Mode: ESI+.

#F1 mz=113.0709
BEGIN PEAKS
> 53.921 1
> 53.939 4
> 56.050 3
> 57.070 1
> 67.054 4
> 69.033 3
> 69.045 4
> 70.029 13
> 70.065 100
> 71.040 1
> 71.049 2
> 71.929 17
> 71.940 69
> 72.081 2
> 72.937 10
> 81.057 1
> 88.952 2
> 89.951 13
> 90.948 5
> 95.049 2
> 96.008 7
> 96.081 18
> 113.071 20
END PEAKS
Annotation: Ion formula C5H9N2O+; adduct and structure open. Retention 7.7 min.

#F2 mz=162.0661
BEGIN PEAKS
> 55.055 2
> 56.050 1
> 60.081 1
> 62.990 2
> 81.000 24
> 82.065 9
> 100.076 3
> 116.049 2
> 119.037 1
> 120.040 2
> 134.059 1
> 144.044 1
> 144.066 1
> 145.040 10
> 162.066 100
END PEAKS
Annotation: Ion formula C8H8N3O+; adduct and structure open. Retention 7.7 min.

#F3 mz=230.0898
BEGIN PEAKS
> 85.035 4
> 92.081 4
> 139.095 5
> 142.063 10
> 146.098 3
> 151.121 3
> 168.093 6 [C8H11FN3+ (C2F2 lost)]
> 183.113 5
> 213.063 100 [C10H8F3N2+ (NH3 lost)]
> 230.090 28 [C10H11F3N3+ (precursor)]
END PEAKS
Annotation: Tentatively 2-[3-(trifluoromethyl)phenyl]-3,4-dihydropyrazol-5-amine, NC1=NN(c2cccc(C(F)(F)F)c2)CC1 (C10H10F3N3, [M+H]+). Estimated probability 0.60. Retention 7.6 min.
Ranked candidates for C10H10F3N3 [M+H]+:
2-[3-(trifluoromethyl)phenyl]-3,4-dihydropyrazol-5-amine, NC1=NN(c2cccc(C(F)(F)F)c2)CC1 (0.60)
not listed (0.40)

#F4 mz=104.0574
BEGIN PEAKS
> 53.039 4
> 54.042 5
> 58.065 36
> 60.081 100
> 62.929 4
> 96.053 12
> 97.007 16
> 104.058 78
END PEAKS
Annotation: Ion formula probably C8H7+. The selected precursor is its M+1 isotope peak. Retention 7.5 min.

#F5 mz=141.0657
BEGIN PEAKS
> 70.065 54 [C4H8N+ (C2HNO2 lost)]
> 100.024 3
> 113.071 100 [C5H9N2O+ (CO lost)]
> 117.966 1
> 118.035 1
> 141.066 35 [C6H9N2O2+ (precursor)]
END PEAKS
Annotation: Likely formula C6H8N2O2 ([M+H]+, ion C6H9N2O2+). Estimated probability 0.90. Retention 7.7 min.

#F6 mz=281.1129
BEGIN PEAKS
> 56.018 1
> 83.118 1
> 116.034 14 [C4H6NO3+]
> 120.081 100 [C8H10N+]
> 162.126 2
> 166.086 27 [C9H12NO2+]
> 188.092 4
> 226.893 4
> 239.113 4
> 279.051 2
> 281.110 5
END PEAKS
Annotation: [M+H]+ of C13H16N2O5; a weak lead is Asp-Phe, NC(CC(=O)O)C(=O)NC(Cc1ccccc1)C(=O)O or something close to it. Class: Carboxylic acids and derivatives. Estimated probability 0.66. Retention 7.8 min.
Ranked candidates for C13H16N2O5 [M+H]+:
O=C(CO)NCC(=O)NC(Cc1ccccc1)C(=O)O (in silico) (0.11)
H-phe-asp-oh, NC(Cc1ccccc1)C(=O)NC(CC(=O)O)C(=O)O (0.04)
beta-aspartyl-phenylalanine, NC(CC(=O)NC(Cc1ccccc1)C(=O)O)C(=O)O (0.04)
Asp-Phe, NC(CC(=O)O)C(=O)NC(Cc1ccccc1)C(=O)O (0.03)
not listed (0.78)

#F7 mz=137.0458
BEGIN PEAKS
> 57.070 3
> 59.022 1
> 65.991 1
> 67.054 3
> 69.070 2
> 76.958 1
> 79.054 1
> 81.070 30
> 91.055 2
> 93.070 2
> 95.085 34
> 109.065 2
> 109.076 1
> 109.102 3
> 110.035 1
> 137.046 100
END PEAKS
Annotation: Likely formula C5H4N4O ([M+H]+, ion C5H5N4O+). Retention 7.6 min.

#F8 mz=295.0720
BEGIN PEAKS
> 102.055 1
> 120.081 100 [C8H10N+]
> 130.050 3
> 142.063 2
> 148.004 79
> 148.060 17 [C5H10NO4+]
> 249.122 1
> 295.072 18 [C11H16N2NaO4S+ (precursor)]
END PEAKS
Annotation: Likely formula C11H16N2O4S ([M+Na]+, ion C11H16N2NaO4S+). Estimated probability 0.82. Retention 7.5 min.

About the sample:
Source: Homo sapiens
Sample: method: LC-MS/MS positive, data-dependent MS2 setting IE1; material: serum
Project: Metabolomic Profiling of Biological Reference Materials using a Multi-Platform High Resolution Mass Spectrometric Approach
Keywords: Metabolomics, Biofluid
